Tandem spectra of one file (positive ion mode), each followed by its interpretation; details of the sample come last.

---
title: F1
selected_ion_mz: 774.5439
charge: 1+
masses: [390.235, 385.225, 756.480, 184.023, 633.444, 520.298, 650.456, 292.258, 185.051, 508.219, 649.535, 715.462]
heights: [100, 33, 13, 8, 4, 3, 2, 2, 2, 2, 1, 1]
assignment: [null, "C23H31NO4+•", null, null, null, null, null, null, null, null, null, null]
Call: Composition C45H77NO7P+; not identified further. Likely class: Glycerophospholipids. This scan alone may not settle the call. Confidence 0.97. Observed at 1187 s.

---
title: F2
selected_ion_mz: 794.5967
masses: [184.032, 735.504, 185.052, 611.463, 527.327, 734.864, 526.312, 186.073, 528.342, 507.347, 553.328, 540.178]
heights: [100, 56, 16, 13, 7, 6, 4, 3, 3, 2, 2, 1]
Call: Ion formula probably C46H83NO7P+. The selected precursor is its M+2 isotope peak. Observed at 1190 s.

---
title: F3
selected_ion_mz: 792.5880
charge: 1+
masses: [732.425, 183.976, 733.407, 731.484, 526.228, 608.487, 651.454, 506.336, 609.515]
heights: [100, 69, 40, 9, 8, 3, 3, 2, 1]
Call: Ion formula probably C46H83NO7P+. Much of the strong signal is not assigned to this ion. Observed at 1193 s.

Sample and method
Instrument: LTQ Velos ETD
Method: LC-MS/MS lipidomics positive mode
Run type: pooled QC
Project: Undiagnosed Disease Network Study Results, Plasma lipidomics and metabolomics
